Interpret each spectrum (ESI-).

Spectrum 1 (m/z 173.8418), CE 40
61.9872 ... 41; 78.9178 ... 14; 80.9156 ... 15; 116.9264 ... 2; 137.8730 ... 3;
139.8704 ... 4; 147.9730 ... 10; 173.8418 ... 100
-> Reads as inorganic or metal-containing ion. (p = 0.80). Elutes at 439 s.

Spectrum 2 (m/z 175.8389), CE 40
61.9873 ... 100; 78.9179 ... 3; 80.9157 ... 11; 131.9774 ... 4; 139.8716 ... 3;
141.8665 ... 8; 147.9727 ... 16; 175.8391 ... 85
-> Reads as inorganic or metal-containing ion. (p = 0.80) The spectrum may be mixed. Elutes at 439 s.

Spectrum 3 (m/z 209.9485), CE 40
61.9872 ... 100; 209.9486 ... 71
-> Reads as inorganic or metal-containing ion. A better scan would help confirm this. (p = 0.78). Elutes at 439 s.

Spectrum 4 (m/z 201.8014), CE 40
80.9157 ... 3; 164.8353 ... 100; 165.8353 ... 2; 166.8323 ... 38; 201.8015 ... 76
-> Reads as inorganic or metal-containing ion. A better scan would help confirm this. (p = 0.78). Elutes at 440 s.

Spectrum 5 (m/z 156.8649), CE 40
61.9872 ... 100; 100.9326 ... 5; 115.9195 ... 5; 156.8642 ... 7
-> Reads as inorganic or metal-containing ion. (p = 0.80) The spectrum may be mixed. Elutes at 440 s.

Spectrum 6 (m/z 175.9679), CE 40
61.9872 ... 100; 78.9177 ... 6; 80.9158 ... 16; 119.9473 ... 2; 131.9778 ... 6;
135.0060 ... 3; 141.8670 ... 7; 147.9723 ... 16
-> Reads as inorganic or metal-containing ion. (p = 0.80) The spectrum may be mixed. Elutes at 440 s.

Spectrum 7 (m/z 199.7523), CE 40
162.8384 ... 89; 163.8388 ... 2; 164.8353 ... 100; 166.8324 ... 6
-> Reads as inorganic or metal-containing ion. (p = 0.80) The spectrum may be mixed. Elutes at 440 s.

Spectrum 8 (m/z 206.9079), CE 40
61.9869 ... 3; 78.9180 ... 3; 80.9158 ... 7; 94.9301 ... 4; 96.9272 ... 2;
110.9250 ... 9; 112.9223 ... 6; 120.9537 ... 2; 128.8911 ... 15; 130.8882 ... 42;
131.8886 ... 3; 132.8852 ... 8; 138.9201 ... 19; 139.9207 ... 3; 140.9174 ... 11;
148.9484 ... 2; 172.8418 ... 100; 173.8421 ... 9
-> Reads as inorganic or metal-containing ion. (p = 0.80). Elutes at 440 s.

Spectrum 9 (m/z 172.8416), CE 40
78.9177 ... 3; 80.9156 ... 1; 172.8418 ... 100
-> Reads as inorganic or metal-containing ion. A better scan would help confirm this. (p = 0.78). Elutes at 440 s.

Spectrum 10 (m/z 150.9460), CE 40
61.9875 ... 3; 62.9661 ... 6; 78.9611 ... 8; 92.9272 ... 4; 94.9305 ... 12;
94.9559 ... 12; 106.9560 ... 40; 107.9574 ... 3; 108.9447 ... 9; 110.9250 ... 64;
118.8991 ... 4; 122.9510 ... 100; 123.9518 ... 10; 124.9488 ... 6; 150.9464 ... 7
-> Reads as inorganic or metal-containing ion. (p = 0.80). Elutes at 440 s.

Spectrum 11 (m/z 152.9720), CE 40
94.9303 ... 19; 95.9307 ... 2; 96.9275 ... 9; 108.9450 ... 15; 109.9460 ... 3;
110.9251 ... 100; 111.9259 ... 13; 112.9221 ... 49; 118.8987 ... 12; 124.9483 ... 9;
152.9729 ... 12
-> Reads as inorganic or metal-containing ion. (p = 0.80). Elutes at 440 s.

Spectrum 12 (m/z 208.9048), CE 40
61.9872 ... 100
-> Reads as inorganic or metal-containing ion. A better scan would help confirm this. (p = 0.78). Elutes at 440 s.

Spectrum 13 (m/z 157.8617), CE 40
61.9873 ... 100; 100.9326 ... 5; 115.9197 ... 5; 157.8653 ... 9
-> Reads as inorganic or metal-containing ion. (p = 0.80) The spectrum may be mixed. Elutes at 441 s.

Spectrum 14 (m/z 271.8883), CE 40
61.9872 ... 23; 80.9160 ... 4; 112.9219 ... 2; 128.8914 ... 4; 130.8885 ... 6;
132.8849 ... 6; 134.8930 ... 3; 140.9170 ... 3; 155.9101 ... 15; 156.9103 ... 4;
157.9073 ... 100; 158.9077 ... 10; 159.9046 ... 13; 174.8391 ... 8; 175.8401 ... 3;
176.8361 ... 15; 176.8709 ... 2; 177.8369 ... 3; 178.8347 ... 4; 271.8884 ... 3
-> Reads as inorganic or metal-containing ion. (p = 0.80). Elutes at 441 s.

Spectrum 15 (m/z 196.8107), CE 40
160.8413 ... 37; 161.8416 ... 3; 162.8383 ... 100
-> Reads as inorganic or metal-containing ion. (p = 0.80). Elutes at 441 s.

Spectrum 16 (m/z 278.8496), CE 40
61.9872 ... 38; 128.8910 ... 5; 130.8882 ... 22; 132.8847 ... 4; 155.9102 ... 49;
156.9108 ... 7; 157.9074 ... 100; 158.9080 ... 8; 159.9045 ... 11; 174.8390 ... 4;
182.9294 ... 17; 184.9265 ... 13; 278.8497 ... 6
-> Reads as inorganic or metal-containing ion. (p = 0.80). Elutes at 441 s.

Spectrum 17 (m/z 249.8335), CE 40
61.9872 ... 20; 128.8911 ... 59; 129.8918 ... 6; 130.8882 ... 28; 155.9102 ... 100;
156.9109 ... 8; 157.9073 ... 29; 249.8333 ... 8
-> Reads as inorganic or metal-containing ion. (p = 0.80). Elutes at 441 s.

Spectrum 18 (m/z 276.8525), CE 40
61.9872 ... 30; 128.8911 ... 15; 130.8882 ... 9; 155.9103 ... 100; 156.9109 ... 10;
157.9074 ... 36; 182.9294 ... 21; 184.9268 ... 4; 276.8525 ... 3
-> Reads as inorganic or metal-containing ion. (p = 0.80). Elutes at 441 s.

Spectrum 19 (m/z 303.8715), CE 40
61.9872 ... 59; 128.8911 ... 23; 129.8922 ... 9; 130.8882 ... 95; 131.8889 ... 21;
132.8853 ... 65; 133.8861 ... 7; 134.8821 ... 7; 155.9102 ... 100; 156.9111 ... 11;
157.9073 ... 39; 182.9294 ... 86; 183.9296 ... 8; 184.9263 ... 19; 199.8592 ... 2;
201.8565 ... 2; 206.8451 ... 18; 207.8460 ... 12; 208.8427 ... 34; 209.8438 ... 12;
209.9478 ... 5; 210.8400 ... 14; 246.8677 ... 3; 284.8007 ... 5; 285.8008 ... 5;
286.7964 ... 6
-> Reads as inorganic or metal-containing ion. (p = 0.80). Elutes at 441 s.

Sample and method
Source: Homo sapiens
Acquired on: Thermo Q Exactive HF-X Orbitrap
Sample metadata: genotype: non-targeting control shRNA; material: gastric cancer cells; strain: SNU-668 Erastin-resistant; method: negative ion mode; chromatography: Reversed phase; ACQUITY UPLC HSS T3 (100 x 2.1 mm, 1.8 µm); sample source: NC2
Data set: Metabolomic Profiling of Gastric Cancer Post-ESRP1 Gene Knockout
